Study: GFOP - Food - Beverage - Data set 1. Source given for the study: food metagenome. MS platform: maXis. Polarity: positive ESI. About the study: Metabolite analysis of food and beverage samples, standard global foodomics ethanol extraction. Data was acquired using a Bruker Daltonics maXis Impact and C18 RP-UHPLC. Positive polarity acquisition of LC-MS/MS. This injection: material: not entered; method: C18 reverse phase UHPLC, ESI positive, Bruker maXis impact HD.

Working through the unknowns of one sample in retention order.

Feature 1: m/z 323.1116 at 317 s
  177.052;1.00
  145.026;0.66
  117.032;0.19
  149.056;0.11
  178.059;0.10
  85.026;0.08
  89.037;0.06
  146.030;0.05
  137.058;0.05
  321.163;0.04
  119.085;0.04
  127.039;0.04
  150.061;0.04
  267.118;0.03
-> Tentatively COc1cc(C=CC(=O)OC2C(C)OC(O)C(O)C2O)ccc1O or a related isomer (C16H20O8, [M+H-H2O]+). Likely class: Cinnamic acids and derivatives. (p = 0.52).
Annotated peaks: 177.052 = C10H9O3+; 145.026 = C9H5O2+; 137.058 = C8H9O2+; 117.032 = C8H5O+; 89.037 = C7H5+; 85.026 = C4H5O2+
Ranked candidates for C16H20O8 [M+H-H2O]+: COc1cc(C=CC(=O)OC2C(C)OC(O)C(O)C2O)ccc1O: 0.23; COc1cc(C=CC(=O)OC2C(O)C(C)OC(O)C2O)ccc1O: 0.06; COc1cc(C=CC(=O)OC2C(O)OC(C)C(O)C2O)ccc1O: 0.06; other: 0.65

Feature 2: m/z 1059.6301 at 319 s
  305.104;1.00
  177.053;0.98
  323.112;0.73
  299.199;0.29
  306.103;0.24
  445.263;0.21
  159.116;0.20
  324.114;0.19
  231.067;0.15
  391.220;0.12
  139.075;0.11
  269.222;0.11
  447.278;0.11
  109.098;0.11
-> Tentatively CC1(C)CCC2(C(=O)O)CCC3(C)C(=CCC4C5(C)CC(O)C(O)C(C)(C(=O)O)C5CCC43C)C2C1O or a related isomer (C30H46O7, [2M+Na]+). This ion alone may not settle the call. (p = 0.56).
Annotated peaks: 447.278 = C28H40NaO3+; 323.112 = C16H19O7+; 305.104 = C9H21O11+; 299.199 = C20H27O2+; 231.067 = C6H15O9+; 177.053 = C10H9O3+; 159.116 = C12H15+; 139.075 = C8H11O2+

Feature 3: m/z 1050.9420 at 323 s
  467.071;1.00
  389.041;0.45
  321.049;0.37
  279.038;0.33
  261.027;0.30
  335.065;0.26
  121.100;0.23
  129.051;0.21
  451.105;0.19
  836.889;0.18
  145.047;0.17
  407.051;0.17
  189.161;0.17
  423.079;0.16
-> Ion formula probably C68H124NO6+.

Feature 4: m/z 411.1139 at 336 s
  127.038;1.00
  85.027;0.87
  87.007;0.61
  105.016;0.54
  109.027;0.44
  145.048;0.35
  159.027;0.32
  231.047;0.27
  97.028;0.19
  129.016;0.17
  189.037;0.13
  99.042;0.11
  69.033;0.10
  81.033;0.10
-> Ion formula probably C15H23O13+. (p = 0.80).
Annotated peaks: 231.047 = C9H11O7+; 189.037 = C7H9O6+; 159.027 = C6H7O5+; 145.048 = C6H9O4+; 129.016 = C5H5O4+; 127.038 = C6H7O3+; 109.027 = C6H5O2+; 105.016 = C3H5O4+; 99.042 = C5H7O2+; 97.028 = C5H5O2+; 87.007 = C3H3O3+; 85.027 = C4H5O2+; 81.033 = C5H5O+; 69.033 = C4H5O+
Ranked candidates for C15H24O14 [M+H-H2O]+: O=C(O)CC(=O)OCC1OC(OC2C(CO)OC(O)C(O)C2O)C(O)C(O)C1O (in silico): 0.11; O=C(O)CC(=O)OCC1OC(OCC2OC(O)C(O)C(O)C2O)C(O)C(O)C1O (in silico): 0.06; other: 0.83

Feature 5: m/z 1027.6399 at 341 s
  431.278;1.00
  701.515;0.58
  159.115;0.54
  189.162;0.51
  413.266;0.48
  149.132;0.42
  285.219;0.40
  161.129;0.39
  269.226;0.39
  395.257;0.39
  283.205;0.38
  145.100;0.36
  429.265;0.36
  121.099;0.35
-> Ion formula probably C60H92NaO12+. This ion alone may not settle the call. (p = 0.78).
Annotated peaks: 431.278 = C26H39O5+; 429.265 = C19H41O10+; 285.219 = C20H29O+; 283.205 = C20H27O+; 269.226 = C20H29+; 189.162 = C14H21+; 159.115 = C12H15+; 149.132 = C11H17+; 145.100 = C11H13+

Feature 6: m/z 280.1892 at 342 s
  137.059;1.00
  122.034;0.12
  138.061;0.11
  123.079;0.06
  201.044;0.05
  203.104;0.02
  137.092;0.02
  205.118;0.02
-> Ion formula probably C16H26NO3+. This scan alone may not settle the call. (p = 0.87).
Annotated peaks: 137.059 = C8H9O2+; 123.079 = C8H11O+

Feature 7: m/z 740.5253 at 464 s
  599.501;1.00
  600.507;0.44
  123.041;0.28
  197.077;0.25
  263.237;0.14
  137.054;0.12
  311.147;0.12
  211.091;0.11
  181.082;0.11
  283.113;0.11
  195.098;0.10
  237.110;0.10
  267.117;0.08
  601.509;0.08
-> Ion C41H75NO8P+, likely [M+H]+ of C41H74NO8P; structure open. Likely class: Glycerophospholipids. (p = 0.74).
Annotated peaks: 599.501 = C39H67O4+; 263.237 = C18H31O+; 237.110 = C13H17O4+; 197.077 = C10H13O4+; 195.098 = C11H15O3+; 181.082 = C10H13O3+

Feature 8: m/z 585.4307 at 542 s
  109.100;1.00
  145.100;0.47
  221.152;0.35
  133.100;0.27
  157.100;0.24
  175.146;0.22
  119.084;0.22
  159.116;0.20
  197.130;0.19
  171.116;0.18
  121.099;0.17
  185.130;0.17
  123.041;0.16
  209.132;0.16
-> Ion C40H57O3+, likely [M+H]+ of C40H56O3; structure open. Likely class: Prenol lipids. (p = 0.80).
Annotated peaks: 221.152 = C14H21O2+; 209.132 = C16H17+; 197.130 = C15H17+; 185.130 = C14H17+; 175.146 = C13H19+; 171.116 = C13H15+; 159.116 = C12H15+; 157.100 = C12H13+; 145.100 = C11H13+; 133.100 = C10H13+; 121.099 = C9H13+; 119.084 = C9H11+; 109.100 = C8H13+
Ranked candidates for C40H56O3 [M+H]+: Antheraxanthin, CC(C=CC=C(C)C=CC1=C(C)CC(O)CC1(C)C)=CC=CC=C(C)C=CC=C(C)C=CC12OC1(C)CC(O)CC2(C)C: 0.24; capsanthin, CC(C=CC=C(C)C=CC(=O)C1(C)CC(O)CC1(C)C)=CC=CC=C(C)C=CC=C(C)C=CC1=C(C)CC(O)CC1(C)C: 0.21; CC(=O)CCCC(C)(C)C(=O)C=CC(C)=CC=CC(C)=CC=CC=C(C)C=CC=C(C)C=CC12OC1(C)CCCC2(C)C: 0.04; other: 0.51

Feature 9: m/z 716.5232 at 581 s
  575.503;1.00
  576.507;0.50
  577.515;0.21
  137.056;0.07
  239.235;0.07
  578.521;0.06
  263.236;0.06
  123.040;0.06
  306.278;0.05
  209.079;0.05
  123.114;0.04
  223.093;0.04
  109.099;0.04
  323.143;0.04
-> Ion C39H75NO8P+, likely [M+H]+ of C39H74NO8P; structure open. Likely class: Glycerophospholipids. (p = 0.99).
Annotated peaks: 577.515 = C37H69O4+; 575.503 = C37H67O4+; 306.278 = C20H36NO+; 263.236 = C18H31O+; 239.235 = C16H31O+; 223.093 = C12H15O4+; 209.079 = C11H13O4+; 123.114 = C9H15+; 109.099 = C8H13+

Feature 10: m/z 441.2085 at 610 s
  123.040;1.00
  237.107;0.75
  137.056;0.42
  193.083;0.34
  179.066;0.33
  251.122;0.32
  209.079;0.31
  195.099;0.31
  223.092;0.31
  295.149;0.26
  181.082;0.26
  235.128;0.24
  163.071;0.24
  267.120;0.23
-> Ion C20H34NaO9+, likely [M+Na]+ of C20H34O9; structure open. (p = 0.84).
Annotated peaks: 295.149 = C14H24NaO5+; 209.079 = C11H13O4+; 163.071 = C8H12NaO2+; 137.056 = C6H10NaO2+

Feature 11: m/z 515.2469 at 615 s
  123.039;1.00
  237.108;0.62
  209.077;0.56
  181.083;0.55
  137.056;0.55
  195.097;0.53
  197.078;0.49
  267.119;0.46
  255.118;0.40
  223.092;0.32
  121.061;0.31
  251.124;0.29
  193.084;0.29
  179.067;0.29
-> Ion formula probably C23H40NaO11+. This scan alone may not settle the call. (p = 0.62).
Annotated peaks: 193.084 = C11H13O3+; 137.056 = C6H10NaO2+; 121.061 = C6H10NaO+

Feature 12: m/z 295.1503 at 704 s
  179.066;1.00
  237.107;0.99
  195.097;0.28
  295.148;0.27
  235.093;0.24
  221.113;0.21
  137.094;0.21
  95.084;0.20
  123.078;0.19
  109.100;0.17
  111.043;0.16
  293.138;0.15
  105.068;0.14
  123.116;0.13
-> Ion formula probably C14H24NaO5+. This scan alone may not settle the call. (p = 0.65).
Annotated peaks: 295.148 = C14H24NaO5+ precursor; 235.093 = C11H16NaO4+ (C3H8O lost); 195.097 = C9H16NaO3+; 179.066 = C8H12NaO3+; 137.094 = C9H13O+; 123.116 = C9H15+; 111.043 = C6H7O2+; 109.100 = C8H13+; 95.084 = C7H11+

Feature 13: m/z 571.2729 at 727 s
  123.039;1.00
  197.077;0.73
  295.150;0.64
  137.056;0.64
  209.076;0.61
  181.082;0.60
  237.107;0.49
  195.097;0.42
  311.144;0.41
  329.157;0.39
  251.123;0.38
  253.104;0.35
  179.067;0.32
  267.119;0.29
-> Ion formula probably C34H39N2O6+. This spectrum alone may not be enough to confirm it. (p = 0.58).
Annotated peaks: 311.144 = C16H23O6+; 295.150 = C16H23O5+; 267.119 = C14H19O5+; 253.104 = C13H17O5+; 237.107 = C8H17N2O6+; 181.082 = C10H13O3+; 179.067 = C10H11O3+; 137.056 = C3H9N2O4+
Ranked candidates for C17H19NO3 [2M+H]+: Piperine, O=C(C=CC=Cc1ccc2c(c1)OCO2)N1CCCCC1: 0.30; other: 0.70

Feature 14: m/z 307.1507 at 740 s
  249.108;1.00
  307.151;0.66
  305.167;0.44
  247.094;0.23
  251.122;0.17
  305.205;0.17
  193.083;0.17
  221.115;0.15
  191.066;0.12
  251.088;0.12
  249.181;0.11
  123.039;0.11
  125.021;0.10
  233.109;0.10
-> Ion formula probably C15H24NaO5+. (p = 0.76).
Annotated peaks: 307.151 = C15H24NaO5+ precursor; 251.122 = C12H20NaO4+ (C3H4O lost); 251.088 = C11H16NaO5+ (C4H8 lost); 247.094 = C12H16NaO4+ (C3H8O lost); 191.066 = C9H12NaO3+

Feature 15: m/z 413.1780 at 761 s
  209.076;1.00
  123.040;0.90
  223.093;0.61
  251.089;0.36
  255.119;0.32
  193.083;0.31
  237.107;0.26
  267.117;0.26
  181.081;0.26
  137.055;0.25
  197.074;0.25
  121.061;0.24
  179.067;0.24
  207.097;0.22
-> Ion C18H30NaO9+, likely [M+Na]+ of C18H30O9; structure open. (p = 0.79).
Annotated peaks: 267.117 = C12H20NaO5+; 251.089 = C11H16NaO5+; 207.097 = C10H16NaO3+; 197.074 = C8H14NaO4+; 181.081 = C8H14NaO3+; 137.055 = C6H10NaO2+; 121.061 = C6H10NaO+

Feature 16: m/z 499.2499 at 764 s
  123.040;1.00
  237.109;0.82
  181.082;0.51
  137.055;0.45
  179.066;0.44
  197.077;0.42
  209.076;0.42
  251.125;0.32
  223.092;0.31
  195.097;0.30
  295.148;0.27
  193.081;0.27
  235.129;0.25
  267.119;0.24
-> Ion formula probably C23H40NaO10+. This ion alone may not settle the call. (p = 0.51).
Annotated peaks: 193.081 = C9H14NaO3+; 179.066 = C8H12NaO3+; 137.055 = C6H10NaO2+

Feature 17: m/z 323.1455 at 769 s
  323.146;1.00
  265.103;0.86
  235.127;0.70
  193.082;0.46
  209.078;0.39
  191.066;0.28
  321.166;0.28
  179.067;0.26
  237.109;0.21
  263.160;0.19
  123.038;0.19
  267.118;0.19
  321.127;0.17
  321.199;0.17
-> Ion formula probably C15H24NaO6+. This scan alone may not settle the call. (p = 0.78).
Annotated peaks: 323.146 = C15H24NaO6+ precursor; 235.127 = C12H20NaO3+ (C3H4O3 lost); 191.066 = C9H12NaO3+

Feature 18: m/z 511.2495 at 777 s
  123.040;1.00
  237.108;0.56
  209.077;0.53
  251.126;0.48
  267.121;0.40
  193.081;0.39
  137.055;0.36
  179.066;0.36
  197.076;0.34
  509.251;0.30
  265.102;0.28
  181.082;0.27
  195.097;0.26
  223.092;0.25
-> Ion formula probably C22H35N6O8+. This spectrum alone may not be enough to confirm it. (p = 0.67).
Ranked candidates for C22H34N6O8 [M+H]+: CC(NC(=O)C1CCCN1C(=O)CNC(=O)C1CC(O)CN1C(=O)C1CCCN1C(=O)CN)C(=O)O: 0.45; other: 0.55

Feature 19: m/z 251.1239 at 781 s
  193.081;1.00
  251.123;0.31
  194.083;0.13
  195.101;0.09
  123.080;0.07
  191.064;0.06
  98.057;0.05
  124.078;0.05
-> Ion C12H20NaO4+, likely [M+Na]+ of C12H20O4; structure open. (p = 0.72).
Annotated peaks: 251.123 = C12H20NaO4+ precursor; 195.101 = C11H15O3+ (CH5NaO lost); 193.081 = C9H14NaO3+ (C3H6O lost); 191.064 = C9H12NaO3+ (C3H8O lost); 123.080 = C8H11O+

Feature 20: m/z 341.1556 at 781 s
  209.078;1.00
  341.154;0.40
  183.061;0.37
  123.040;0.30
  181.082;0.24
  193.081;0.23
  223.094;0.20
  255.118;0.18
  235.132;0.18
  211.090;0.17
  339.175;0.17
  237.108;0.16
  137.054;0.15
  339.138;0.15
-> Ion formula probably C15H26NaO7+. This spectrum alone may not be enough to confirm it. (p = 0.66).
Annotated peaks: 341.154 = C15H26NaO7+ precursor; 235.132 = C14H19O3+; 211.090 = C9H16NaO4+; 209.078 = C9H14NaO4+; 193.081 = C9H14NaO3+; 183.061 = C7H12NaO4+; 137.054 = C6H10NaO2+

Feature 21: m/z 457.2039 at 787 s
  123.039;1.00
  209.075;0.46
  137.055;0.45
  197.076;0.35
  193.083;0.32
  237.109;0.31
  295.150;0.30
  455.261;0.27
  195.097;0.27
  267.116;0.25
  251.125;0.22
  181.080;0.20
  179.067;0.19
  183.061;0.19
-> Ion C20H34NaO10+, likely [M+Na]+ of C20H34O10; structure open. (p = 0.83).
Annotated peaks: 267.116 = C12H20NaO5+; 209.075 = C9H14NaO4+; 197.076 = C8H14NaO4+; 195.097 = C9H16NaO3+; 183.061 = C7H12NaO4+; 181.080 = C8H14NaO3+; 137.055 = C6H10NaO2+

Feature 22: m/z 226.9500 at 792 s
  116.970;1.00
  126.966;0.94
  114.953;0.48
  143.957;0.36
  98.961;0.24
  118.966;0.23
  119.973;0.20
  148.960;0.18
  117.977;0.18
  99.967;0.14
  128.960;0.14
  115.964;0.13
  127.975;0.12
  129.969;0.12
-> Likely inorganic or metal-containing ion. (p = 0.80)

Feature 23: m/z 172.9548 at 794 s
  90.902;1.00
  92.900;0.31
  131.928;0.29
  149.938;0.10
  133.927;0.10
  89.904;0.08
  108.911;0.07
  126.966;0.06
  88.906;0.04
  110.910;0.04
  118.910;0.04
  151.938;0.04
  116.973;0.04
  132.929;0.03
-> Likely inorganic or metal-containing ion. (p = 0.80)
